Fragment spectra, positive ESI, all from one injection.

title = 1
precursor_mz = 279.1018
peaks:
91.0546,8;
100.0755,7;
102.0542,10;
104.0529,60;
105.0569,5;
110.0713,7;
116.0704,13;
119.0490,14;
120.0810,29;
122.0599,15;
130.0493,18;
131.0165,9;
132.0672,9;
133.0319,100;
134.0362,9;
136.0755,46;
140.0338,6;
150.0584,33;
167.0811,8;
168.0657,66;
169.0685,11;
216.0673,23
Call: Likely gamma-Glutamylmethionine, CSCCC(NC(=O)CCC(N)C(=O)O)C(=O)O (C10H18N2O5S, [M+H]+). Likely class: Carboxylic acids and derivatives. (p = 0.73). It comes off at 33 s.
Peaks:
  216.0673: C9H14NO3S+ loss of CH5NO2
  168.0657: C8H10NO3+ loss of C2H9NO2S
  167.0811: C8H11N2O2+ loss of C2H8O3S
  150.0584: C5H12NO2S+ loss of C5H7NO3
  140.0338: C6H6NO3+ loss of C4H13NO2S
  136.0755: C8H10NO+ loss of C2H9NO4S
  133.0319: C5H9O2S+ loss of C5H10N2O3
  131.0165: C5H7O2S+ loss of C5H12N2O3
  130.0493: C5H8NO3+ loss of C5H11NO2S
  122.0599: C7H8NO+ loss of C3H11NO4S
  120.0810: C8H10N+ loss of C2H9NO5S
  119.0490: C8H7O+ loss of C2H12N2O4S
  116.0704: C5H10NO2+ loss of C5H9NO3S
  104.0529: C4H10NS+ loss of C6H9NO5
  102.0542: C4H8NO2+ loss of C6H11NO3S
  100.0755: C5H10NO+ loss of C5H9NO4S
  91.0546: C7H7+ loss of C3H12N2O5S
Possible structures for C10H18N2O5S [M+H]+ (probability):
  gamma-Glutamylmethionine, CSCCC(NC(=O)CCC(N)C(=O)O)C(=O)O (73%)
  not listed (27%)

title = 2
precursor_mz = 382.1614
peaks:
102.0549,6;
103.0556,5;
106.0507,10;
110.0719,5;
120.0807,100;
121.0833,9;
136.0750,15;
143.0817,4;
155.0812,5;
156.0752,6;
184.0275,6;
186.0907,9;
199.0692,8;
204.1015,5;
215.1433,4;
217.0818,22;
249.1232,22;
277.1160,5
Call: [M+H]+ of C17H23N3O7; probably Phe-Glu-Ser, NC(Cc1ccccc1)C(=O)NC(CCC(=O)O)C(=O)NC(CO)C(=O)O or a near isomer. (p = 0.79). It comes off at 40 s.
Peaks:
  277.1160: C14H17N2O4+ loss of C3H7NO3
  249.1232: C13H17N2O3+ loss of C4H7NO4
  217.0818: C8H13N2O5+ loss of C9H11NO2
  215.1433: C15H19O+ loss of C2H5N3O6
  204.1015: C12H14NO2+ loss of C5H10N2O5
  186.0907: C12H12NO+ loss of C5H12N2O6
  155.0812: C7H11N2O2+
  143.0817: C6H11N2O2+
  136.0750: C8H10NO+
  120.0807: C8H10N+
  110.0719: C5H8N3+
  106.0507: C3H8NO3+
  102.0549: C4H8NO2+
Possible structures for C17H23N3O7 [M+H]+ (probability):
  Phe-Glu-Ser, NC(Cc1ccccc1)C(=O)NC(CCC(=O)O)C(=O)NC(CO)C(=O)O (79%)
  not listed (21%)

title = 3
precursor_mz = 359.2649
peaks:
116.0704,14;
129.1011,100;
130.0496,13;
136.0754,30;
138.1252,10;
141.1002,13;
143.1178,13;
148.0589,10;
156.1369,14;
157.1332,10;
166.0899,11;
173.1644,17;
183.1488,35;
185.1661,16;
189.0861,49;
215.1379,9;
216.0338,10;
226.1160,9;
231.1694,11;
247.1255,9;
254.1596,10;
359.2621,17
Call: Best ion formula, uncertain: C17H35N4O4+. A better scan would help confirm this. (p = 0.78). It comes off at 42 s.
Peaks:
  359.2621: C17H35N4O4+ (precursor)
  231.1694: C11H23N2O3+ loss of C6H12N2O
  215.1379: C10H19N2O3+ loss of C7H16N2O
  189.0861: C7H13N2O4+ loss of C10H22N2
  183.1488: C10H19N2O+ loss of C7H16N2O3
  173.1644: C9H21N2O+ loss of C8H14N2O3
  157.1332: C8H17N2O+
  143.1178: C7H15N2O+
  136.0754: C8H10NO+
  130.0496: C5H8NO3+
  129.1011: C6H13N2O+
  116.0704: C5H10NO2+
Possible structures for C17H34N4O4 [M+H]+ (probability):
  Lys-Val-Leu, CC(C)CC(NC(=O)C(NC(=O)C(N)CCCCN)C(C)C)C(=O)O (19%)
  Val-Lys-Leu, CC(C)CC(NC(=O)C(CCCCN)NC(=O)C(N)C(C)C)C(=O)O (8%)
  Lys-Val-Ile, CCC(C)C(NC(=O)C(NC(=O)C(N)CCCCN)C(C)C)C(=O)O (7%)
  Val-Lys-Ile, CCC(C)C(NC(=O)C(CCCCN)NC(=O)C(N)C(C)C)C(=O)O (3%)
  not listed (63%)

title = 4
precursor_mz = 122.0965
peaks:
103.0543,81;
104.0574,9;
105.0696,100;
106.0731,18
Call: Best ion formula, uncertain: C8H12N+. May be an in-source fragment. (p = 0.87). It comes off at 42 s.
Peaks:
  105.0696: C8H9+ loss of NH3

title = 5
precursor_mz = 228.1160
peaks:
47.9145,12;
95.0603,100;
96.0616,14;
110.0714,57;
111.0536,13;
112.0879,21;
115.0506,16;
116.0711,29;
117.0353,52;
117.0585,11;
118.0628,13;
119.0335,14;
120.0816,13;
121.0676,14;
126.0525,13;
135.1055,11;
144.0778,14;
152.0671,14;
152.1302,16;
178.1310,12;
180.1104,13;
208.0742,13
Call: Low-mass fragments fit 120.0816 C8H10N+, 95.0603 C5H7N2+. Candidate ion formulas, none certain: C10H18N3OS+ (45% of fragment height). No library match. It comes off at 44 s.

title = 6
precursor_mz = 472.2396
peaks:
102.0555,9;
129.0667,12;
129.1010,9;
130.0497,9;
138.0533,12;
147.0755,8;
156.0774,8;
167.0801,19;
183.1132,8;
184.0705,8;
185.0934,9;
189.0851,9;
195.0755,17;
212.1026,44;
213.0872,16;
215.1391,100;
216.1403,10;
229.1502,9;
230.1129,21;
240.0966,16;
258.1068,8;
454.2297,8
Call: Low-mass fragments fit 147.0755 C5H11N2O3+, 130.0497 C5H8NO3+, 102.0555 C4H8NO2+. Candidate ion formulas, none certain: C20H34N5O8+ (92% of fragment height). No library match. It comes off at 46 s.

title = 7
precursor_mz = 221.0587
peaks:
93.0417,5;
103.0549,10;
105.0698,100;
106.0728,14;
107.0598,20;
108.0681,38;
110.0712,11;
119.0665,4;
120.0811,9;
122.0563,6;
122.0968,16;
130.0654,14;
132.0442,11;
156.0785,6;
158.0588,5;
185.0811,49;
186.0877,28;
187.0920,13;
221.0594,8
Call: Ion C10H10ClN4+, likely [M+H]+ of C10H9ClN4; structure open. (p = 0.78). It comes off at 47 s.
Peaks:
  221.0594: C10H10ClN4+ (precursor)
  185.0811: C10H9N4+ loss of HCl
  130.0654: C9H8N+ loss of CH2ClN3
  120.0811: C8H10N+ loss of C2ClN3
  108.0681: C6H8N2+•
  107.0598: C6H7N2+ loss of C4H3ClN2
  105.0698: C8H9+ loss of C2HClN4
  103.0549: C8H7+ loss of C2H3ClN4

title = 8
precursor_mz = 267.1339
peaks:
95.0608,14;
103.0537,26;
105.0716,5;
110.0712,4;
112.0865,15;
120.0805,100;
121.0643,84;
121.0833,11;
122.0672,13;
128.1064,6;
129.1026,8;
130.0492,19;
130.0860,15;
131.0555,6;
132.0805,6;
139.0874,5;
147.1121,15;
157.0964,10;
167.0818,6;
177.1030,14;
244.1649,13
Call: Best ion formula, uncertain: C13H19N2O4+. (p = 0.54). It comes off at 49 s.
Peaks:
  177.1030: C10H13N2O+ loss of C3H6O3
  167.0818: C8H11N2O2+ loss of C5H8O2
  157.0964: C7H13N2O2+ loss of C6H6O2
  147.1121: C6H15N2O2+ loss of C7H4O2
  139.0874: C7H11N2O+ loss of C6H8O3
  132.0805: C9H10N+ loss of C4H9NO4
  130.0860: C6H12NO2+ loss of C7H7NO2
  130.0492: C5H8NO3+ loss of C8H11NO
  129.1026: C6H13N2O+ loss of C7H6O3
  128.1064: C7H14NO+ loss of C6H5NO3
  121.0643: C8H9O+ loss of C5H10N2O3
  120.0805: C8H10N+ loss of C5H9NO4
  103.0537: C8H7+ loss of C5H12N2O4
  95.0608: C5H7N2+ loss of C8H12O4

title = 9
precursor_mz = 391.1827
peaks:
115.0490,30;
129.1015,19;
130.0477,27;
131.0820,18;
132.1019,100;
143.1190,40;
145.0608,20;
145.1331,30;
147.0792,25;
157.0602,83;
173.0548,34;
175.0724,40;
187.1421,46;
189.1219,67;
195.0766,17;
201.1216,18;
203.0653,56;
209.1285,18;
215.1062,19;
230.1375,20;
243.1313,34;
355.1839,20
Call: Ion C15H27N4O8+, likely [M+H]+ of C15H26N4O8; structure open. A better scan would help confirm this. (p = 0.74). It comes off at 49 s.
Peaks:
  230.1375: C11H20NO4+ loss of C4H7N3O4
  209.1285: C11H17N2O2+ loss of C4H10N2O6
  203.0653: C7H11N2O5+ loss of C8H16N2O3
  201.1216: C9H17N2O3+ loss of C6H10N2O5
  195.0766: C9H11N2O3+ loss of C6H16N2O5
  189.1219: C8H17N2O3+
  175.0724: C9H9N3O+•
  173.0548: C6H9N2O4+
  157.0602: C6H9N2O3+
  147.0792: C10H11O+
  145.1331: C7H17N2O+
  145.0608: C5H9N2O3+
  132.1019: C6H14NO2+
  131.0820: C5H11N2O2+
  129.1015: C6H13N2O+
  115.0490: C4H7N2O2+

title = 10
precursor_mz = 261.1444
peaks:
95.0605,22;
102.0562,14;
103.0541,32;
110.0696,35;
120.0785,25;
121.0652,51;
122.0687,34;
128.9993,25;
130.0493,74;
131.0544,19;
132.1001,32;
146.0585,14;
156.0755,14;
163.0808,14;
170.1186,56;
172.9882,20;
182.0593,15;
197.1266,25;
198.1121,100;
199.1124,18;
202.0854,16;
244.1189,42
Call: Ion C11H21N2O5+, likely [M+H]+ of C11H20N2O5; structure open. Likely class: Carboxylic acids and derivatives. (p = 0.79). It comes off at 50 s.
Peaks:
  244.1189: C11H18NO5+ loss of NH3
  198.1121: C10H16NO3+ loss of CH5NO2
  130.0493: C5H8NO3+ loss of C6H13NO2
  121.0652: C8H9O+ loss of C3H12N2O4
  103.0541: C8H7+ loss of C3H14N2O5
  95.0605: C5H7N2+ loss of C6H14O5
Possible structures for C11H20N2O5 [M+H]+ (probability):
  gamma-Glu-Ile, CCC(C)C(NC(=O)CCC(N)C(=O)O)C(=O)O (23%)
  2-[[(4S)-4-amino-4-carboxybutanoyl]amino]hexanoic acid, CCCCC(NC(=O)CCC(N)C(=O)O)C(=O)O (12%)
  gamma-Glutamylleucine, CC(C)CC(NC(=O)CCC(N)C(=O)O)C(=O)O (7%)
  Glu-Leu, CC(C)CC(NC(=O)C(N)CCC(=O)O)C(=O)O (5%)
  not listed (53%)

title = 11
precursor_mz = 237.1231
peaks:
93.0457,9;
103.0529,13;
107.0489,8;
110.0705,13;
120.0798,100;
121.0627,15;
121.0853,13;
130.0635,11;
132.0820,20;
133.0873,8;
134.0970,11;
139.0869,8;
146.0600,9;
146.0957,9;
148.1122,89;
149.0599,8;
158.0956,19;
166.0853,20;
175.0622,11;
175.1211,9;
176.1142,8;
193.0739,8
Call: Ion C12H17N2O3+, likely [M+H]+ of C12H16N2O3; structure open. (p = 0.80). It comes off at 52 s.
Peaks:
  175.0622: C10H9NO2+•
  166.0853: C9H12NO2+ loss of C3H5NO
  158.0956: C11H12N+ loss of CH5NO3
  149.0599: C9H9O2+ loss of C3H8N2O
  148.1122: C10H14N+ loss of C2H3NO3
  146.0957: C10H12N+ loss of C2H5NO3
  146.0600: C9H8NO+ loss of C3H9NO2
  139.0869: C7H11N2O+ loss of C5H6O2
  134.0970: C9H12N+ loss of C3H5NO3
  120.0798: C8H10N+ loss of C4H7NO3
  107.0489: C7H7O+ loss of C5H10N2O2
  103.0529: C8H7+ loss of C4H10N2O3
  93.0457: C5H5N2+ loss of C7H12O3

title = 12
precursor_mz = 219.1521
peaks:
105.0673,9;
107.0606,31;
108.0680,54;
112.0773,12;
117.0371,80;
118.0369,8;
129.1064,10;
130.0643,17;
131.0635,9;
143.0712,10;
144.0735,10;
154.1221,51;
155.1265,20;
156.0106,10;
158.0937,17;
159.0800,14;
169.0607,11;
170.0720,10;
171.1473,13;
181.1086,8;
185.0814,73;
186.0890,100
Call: Formula: undetermined. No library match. It comes off at 53 s.

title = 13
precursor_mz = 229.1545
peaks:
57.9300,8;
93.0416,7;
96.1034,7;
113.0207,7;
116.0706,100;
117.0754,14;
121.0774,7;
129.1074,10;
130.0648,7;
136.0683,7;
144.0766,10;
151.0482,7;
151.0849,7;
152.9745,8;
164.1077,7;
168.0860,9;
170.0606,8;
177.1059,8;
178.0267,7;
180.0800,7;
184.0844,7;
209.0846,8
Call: Best ion formula, uncertain: C11H21N2O3+. (p = 0.52). It comes off at 58 s.
Peaks:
  164.1077: C10H14NO+ loss of CH7NO2
  130.0648: C9H8N+ loss of C2H13NO3
  116.0706: C5H10NO2+ loss of C6H11NO

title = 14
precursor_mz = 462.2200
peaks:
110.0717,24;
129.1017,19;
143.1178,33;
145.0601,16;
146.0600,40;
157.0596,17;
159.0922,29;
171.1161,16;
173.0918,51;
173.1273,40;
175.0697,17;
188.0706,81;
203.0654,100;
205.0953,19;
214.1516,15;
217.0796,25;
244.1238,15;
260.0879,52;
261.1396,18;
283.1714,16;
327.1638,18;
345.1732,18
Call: Low-mass fragments fit 171.1161 C13H15+, 145.0601 C5H9N2O3+. Formula: undetermined. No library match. It comes off at 58 s.

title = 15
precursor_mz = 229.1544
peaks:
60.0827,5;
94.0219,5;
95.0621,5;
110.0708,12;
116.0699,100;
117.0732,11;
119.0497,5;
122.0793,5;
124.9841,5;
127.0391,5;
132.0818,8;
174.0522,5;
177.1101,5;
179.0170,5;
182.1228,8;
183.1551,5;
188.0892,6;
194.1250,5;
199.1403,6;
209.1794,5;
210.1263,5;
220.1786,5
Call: Ion C11H21N2O3+, likely [M+H]+ of C11H20N2O3; structure open. Likely class: Carboxylic acids and derivatives. (p = 0.87). It comes off at 59 s.
Peaks:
  127.0391: C6H7O3+ loss of C5H14N2
  119.0497: C8H7O+ loss of C3H14N2O2
  116.0699: C5H10NO2+ loss of C6H11NO

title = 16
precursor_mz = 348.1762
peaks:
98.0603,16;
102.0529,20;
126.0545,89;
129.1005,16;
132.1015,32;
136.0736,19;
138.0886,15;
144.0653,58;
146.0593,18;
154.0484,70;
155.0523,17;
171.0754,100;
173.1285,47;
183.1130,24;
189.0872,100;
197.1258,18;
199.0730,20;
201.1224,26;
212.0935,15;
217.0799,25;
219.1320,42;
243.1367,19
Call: [M+H]+ of C14H25N3O7; a weak lead is Ser-Glu-Ile, CCC(C)C(NC(=O)C(CCC(=O)O)NC(=O)C(N)CO)C(=O)O or something close to it. (p = 0.51). It comes off at 59 s.
Peaks:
  219.1320: C9H19N2O4+ loss of C5H7NO3
  217.0799: C8H13N2O5+ loss of C6H13NO2
  212.0935: C13H12N2O+•
  201.1224: C9H17N2O3+ loss of C5H9NO4
  199.0730: C11H9N3O+•
  189.0872: C7H13N2O4+ loss of C7H13NO3
  183.1130: C9H15N2O2+ loss of C5H11NO5
  173.1285: C8H17N2O2+ loss of C6H9NO5
  171.0754: C7H11N2O3+ loss of C7H15NO4
  154.0484: C7H8NO3+ loss of C7H18N2O4
  146.0593: C9H8NO+
  144.0653: C6H10NO3+
  132.1015: C6H14NO2+
  126.0545: C6H8NO2+
  98.0603: C5H8NO+
Possible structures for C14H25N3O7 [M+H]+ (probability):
  Ser-Glu-Leu, CC(C)CC(NC(=O)C(CCC(=O)O)NC(=O)C(N)CO)C(=O)O (12%)
  Ser-Glu-Ile, CCC(C)C(NC(=O)C(CCC(=O)O)NC(=O)C(N)CO)C(=O)O (10%)
  not listed (78%)

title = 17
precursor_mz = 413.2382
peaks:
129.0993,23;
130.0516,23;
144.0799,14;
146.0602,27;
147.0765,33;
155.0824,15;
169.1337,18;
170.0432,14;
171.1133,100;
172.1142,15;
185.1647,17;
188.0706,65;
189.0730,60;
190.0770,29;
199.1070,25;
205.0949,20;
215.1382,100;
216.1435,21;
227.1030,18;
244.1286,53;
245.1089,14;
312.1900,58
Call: Low-mass fragments fit 144.0799 C10H10N+. Formula: undetermined. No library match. It comes off at 62 s.

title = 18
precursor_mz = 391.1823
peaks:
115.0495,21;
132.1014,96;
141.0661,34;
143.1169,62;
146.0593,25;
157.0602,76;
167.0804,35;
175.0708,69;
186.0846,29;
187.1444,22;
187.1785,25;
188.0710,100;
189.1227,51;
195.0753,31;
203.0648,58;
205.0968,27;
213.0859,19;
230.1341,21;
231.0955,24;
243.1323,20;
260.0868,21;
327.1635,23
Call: Ion C15H27N4O8+, likely [M+H]+ of C15H26N4O8; structure open. (p = 0.84). It comes off at 62 s.
Peaks:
  260.0868: C9H14N3O6+ loss of C6H13NO2
  243.1323: C11H19N2O4+ loss of C4H8N2O4
  231.0955: C9H15N2O5+ loss of C6H12N2O3
  213.0859: C9H13N2O4+ loss of C6H14N2O4
  205.0968: C11H13N2O2+ loss of C4H14N2O6
  203.0648: C7H11N2O5+ loss of C8H16N2O3
  195.0753: C9H11N2O3+ loss of C6H16N2O5
  189.1227: C8H17N2O3+
  188.0710: C11H10NO2+
  187.1444: C9H19N2O2+
  175.0708: C6H11N2O4+
  167.0804: C8H11N2O2+
  157.0602: C6H9N2O3+
  146.0593: C9H8NO+
  143.1169: C7H15N2O+
  141.0661: C6H9N2O2+
  132.1014: C6H14NO2+
  115.0495: C4H7N2O2+
Possible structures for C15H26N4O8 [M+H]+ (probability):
  CC(C)CC(NC(=O)CNC(=O)C(CC(=O)O)NC(=O)C(N)CO)C(=O)O (in silico) (7%)
  CCC(C)C(NC(=O)CNC(=O)C(CC(=O)O)NC(=O)C(N)CO)C(=O)O (in silico) (5%)
  not listed (88%)

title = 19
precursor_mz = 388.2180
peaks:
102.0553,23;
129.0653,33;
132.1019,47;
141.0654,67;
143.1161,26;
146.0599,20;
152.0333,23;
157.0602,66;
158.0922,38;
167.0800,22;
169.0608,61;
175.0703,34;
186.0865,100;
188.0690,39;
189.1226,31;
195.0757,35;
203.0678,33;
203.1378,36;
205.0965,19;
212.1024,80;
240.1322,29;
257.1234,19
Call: Ion C16H30N5O6+, likely [M+H]+ of C16H29N5O6; structure open. (p = 0.80). It comes off at 63 s.
Peaks:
  257.1234: C10H17N4O4+ loss of C6H13NO2
  240.1322: C11H18N3O3+ loss of C5H12N2O3
  212.1024: C9H14N3O3+ loss of C7H16N2O3
  205.0965: C11H13N2O2+ loss of C5H17N3O4
  203.1378: C9H19N2O3+ loss of C7H11N3O3
  203.0678: C10H9N3O2+•
  195.0757: C9H11N2O3+ loss of C7H19N3O3
  189.1226: C8H17N2O3+ loss of C8H13N3O3
  186.0865: C7H12N3O3+
  175.0703: C6H11N2O4+
  169.0608: C7H9N2O3+
  158.0922: C6H12N3O2+
  157.0602: C6H9N2O3+
  152.0333: C7H6NO3+
  146.0599: C9H8NO+
  141.0654: C6H9N2O2+
  132.1019: C6H14NO2+
  129.0653: C5H9N2O2+
  102.0553: C4H8NO2+

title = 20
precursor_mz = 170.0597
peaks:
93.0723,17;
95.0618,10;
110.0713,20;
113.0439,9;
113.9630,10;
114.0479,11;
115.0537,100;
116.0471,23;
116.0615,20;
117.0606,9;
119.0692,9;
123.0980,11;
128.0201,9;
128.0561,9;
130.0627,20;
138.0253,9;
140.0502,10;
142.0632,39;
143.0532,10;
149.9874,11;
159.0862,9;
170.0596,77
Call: Best ion formula, uncertain: C11H8NO+. It comes off at 66 s.

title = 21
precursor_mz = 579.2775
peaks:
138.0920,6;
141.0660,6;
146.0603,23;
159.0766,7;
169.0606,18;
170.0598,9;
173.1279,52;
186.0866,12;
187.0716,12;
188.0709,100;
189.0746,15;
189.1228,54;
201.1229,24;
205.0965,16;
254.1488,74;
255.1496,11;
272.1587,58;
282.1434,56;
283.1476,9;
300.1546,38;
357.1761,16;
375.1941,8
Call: Low-mass fragments fit 138.0920 C8H12NO+. Formula: undetermined. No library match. It comes off at 66 s.

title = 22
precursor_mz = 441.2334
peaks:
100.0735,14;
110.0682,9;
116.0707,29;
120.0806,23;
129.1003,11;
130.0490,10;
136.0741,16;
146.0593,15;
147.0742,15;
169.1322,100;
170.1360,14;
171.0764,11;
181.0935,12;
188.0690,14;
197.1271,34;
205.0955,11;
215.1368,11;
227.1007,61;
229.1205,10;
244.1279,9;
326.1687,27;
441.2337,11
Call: Best ion formula, uncertain: C20H33N4O7+. The call may need more than this one scan. (p = 0.53). It comes off at 70 s.
Peaks:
  441.2337: C20H33N4O7+ (precursor)
  326.1687: C15H24N3O5+ loss of C5H9NO2
  244.1279: C10H18N3O4+ loss of C10H15NO3
  227.1007: C10H15N2O4+
  205.0955: C11H13N2O2+
  197.1271: C10H17N2O2+
  181.0935: C4H13N4O4+
  171.0764: C7H11N2O3+
  169.1322: C9H17N2O+
  146.0593: C9H8NO+
  136.0741: C6H8N4+•
  130.0490: C5H8NO3+
  120.0806: C8H10N+
  116.0707: C5H10NO2+

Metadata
Listed for the study as a whole: Homo sapiens, Rattus norvegicus
Mass spectrometer: maXis
Preparation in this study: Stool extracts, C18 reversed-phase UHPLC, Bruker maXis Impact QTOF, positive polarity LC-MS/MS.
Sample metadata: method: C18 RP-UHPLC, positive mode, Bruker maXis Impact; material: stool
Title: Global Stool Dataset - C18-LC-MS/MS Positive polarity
